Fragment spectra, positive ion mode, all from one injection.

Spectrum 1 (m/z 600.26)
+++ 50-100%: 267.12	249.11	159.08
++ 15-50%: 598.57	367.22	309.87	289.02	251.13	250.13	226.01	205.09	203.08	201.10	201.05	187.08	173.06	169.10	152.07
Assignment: Best ion formula, uncertain: C28H42NO13+. Confidence 0.55. Retention 2.8 min.

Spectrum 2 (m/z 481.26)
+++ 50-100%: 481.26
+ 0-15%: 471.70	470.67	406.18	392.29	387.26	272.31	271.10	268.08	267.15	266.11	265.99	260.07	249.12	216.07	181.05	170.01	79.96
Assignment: Best ion formula, uncertain: C20H42NaO11+. Another ion of the same compound would help confirm this. Retention 2.8 min.

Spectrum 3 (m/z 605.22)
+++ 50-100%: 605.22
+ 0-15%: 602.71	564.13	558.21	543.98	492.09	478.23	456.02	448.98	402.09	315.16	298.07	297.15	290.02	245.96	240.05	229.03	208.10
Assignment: Best ion formula, uncertain: C28H38NaO13+. This scan alone may not settle the call. Retention 2.8 min.

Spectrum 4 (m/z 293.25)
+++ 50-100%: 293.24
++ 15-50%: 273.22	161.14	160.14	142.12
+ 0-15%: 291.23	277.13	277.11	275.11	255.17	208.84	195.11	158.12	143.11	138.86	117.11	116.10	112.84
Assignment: Best ion formula, uncertain: C14H33N2O4+. This scan alone may not settle the call. Retention 3.8 min.

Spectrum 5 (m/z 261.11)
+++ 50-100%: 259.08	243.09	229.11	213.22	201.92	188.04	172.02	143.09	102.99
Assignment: Best ion formula, uncertain: C13H18NaO4+. Another ion of the same compound would help confirm this. Retention 4.1 min.

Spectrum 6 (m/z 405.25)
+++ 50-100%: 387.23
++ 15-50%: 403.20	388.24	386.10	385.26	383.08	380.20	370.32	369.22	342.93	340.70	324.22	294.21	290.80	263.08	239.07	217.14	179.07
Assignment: Best ion formula, uncertain: C21H35F2O5+. Retention 4.3 min.

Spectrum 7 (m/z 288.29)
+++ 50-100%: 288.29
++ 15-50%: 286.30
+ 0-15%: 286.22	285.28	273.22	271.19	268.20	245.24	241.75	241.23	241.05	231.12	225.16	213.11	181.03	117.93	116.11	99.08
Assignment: Best ion formula, uncertain: C17H38NO2+. This scan alone may not settle the call. Retention 4.8 min.

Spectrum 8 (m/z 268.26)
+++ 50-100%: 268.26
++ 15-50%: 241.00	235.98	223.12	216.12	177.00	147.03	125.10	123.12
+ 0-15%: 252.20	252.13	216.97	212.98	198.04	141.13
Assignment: Best ion formula, uncertain: C17H34NO+. This scan alone may not settle the call. Retention 5.4 min.

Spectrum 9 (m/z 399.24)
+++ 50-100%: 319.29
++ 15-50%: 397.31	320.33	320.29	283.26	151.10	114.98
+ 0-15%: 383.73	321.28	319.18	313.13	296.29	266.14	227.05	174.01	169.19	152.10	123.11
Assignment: Best ion formula, uncertain: C18H39O7S+. This scan alone may not settle the call. Retention 6.4 min.

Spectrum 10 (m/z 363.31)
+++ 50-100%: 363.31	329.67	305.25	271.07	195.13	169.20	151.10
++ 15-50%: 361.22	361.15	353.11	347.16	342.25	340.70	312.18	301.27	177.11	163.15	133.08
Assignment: Best ion formula, uncertain: C20H43O5+. This scan alone may not settle the call. Retention 6.4 min.

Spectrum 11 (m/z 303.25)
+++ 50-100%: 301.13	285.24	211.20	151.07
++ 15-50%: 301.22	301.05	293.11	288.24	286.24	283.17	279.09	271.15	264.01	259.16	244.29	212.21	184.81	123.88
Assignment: Best ion formula, uncertain: C17H35O4+. Retention 6.7 min.

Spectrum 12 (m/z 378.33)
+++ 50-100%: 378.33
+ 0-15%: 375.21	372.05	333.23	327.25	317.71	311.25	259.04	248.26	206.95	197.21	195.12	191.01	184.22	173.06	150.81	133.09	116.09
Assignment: Best ion formula, uncertain: C22H45NNaO2+. Another ion of the same compound would help confirm this. Retention 7.3 min.

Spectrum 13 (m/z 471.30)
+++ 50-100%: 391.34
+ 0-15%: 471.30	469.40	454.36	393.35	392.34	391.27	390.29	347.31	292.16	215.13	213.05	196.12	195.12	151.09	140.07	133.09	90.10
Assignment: Tentatively CCCCCCCCCCCCCCOCCOCCOCCOCCOS(=O)(=O)O or a related isomer (C22H46O8S, [M+H]+). This scan alone may not settle the call. Confidence 0.52. Retention 7.3 min.
Ranked candidates for C22H46O8S [M+H]+: CCCCCCCCCCCCCCOCCOCCOCCOCCOS(=O)(=O)O 52% | none of these 48%

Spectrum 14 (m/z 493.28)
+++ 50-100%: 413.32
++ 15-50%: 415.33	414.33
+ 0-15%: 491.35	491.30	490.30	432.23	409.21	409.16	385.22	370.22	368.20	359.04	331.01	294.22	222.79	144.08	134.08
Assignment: Ion C22H46NaO8S+, likely [M+Na]+ of C22H46O8S; structure open. Another ion of the same compound would help confirm this. Confidence 0.71. Retention 7.3 min.

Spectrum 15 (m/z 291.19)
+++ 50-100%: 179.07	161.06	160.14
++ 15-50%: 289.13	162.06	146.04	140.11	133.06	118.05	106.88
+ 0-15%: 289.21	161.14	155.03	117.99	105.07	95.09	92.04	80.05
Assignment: Tentatively Octinoxate, CCCCC(CC)COC(=O)C=Cc1ccc(OC)cc1 or a related isomer (C18H26O3, [M+H]+). Retention 7.5 min.

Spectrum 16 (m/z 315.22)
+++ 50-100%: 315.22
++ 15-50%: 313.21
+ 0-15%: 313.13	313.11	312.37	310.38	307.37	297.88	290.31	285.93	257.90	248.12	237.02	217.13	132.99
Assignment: Best ion formula, uncertain: C14H32N2NaO4+. Another ion of the same compound would help confirm this. Retention 9.1 min.

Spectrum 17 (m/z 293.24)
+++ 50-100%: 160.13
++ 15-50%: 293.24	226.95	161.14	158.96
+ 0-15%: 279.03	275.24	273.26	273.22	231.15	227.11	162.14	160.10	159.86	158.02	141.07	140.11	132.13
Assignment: Best ion formula, uncertain: C14H33N2O4+. This scan alone may not settle the call. Retention 9.6 min.

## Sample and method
Species: Homo sapiens
Mass spectrometer: maXis
Study design: Skin swabs from many body sites of two healthy volunteers were analysed by LC-MS/MS to map the molecular composition of the skin surface in 3D. Beauty products used by the subjects and blanks are also included.
Method: electrospray ionization (positive), C18 reverse phase, maXis Impact
Material: skin swab
Extract: ethanol-water (1:1)
Clinical group: healthy
Study: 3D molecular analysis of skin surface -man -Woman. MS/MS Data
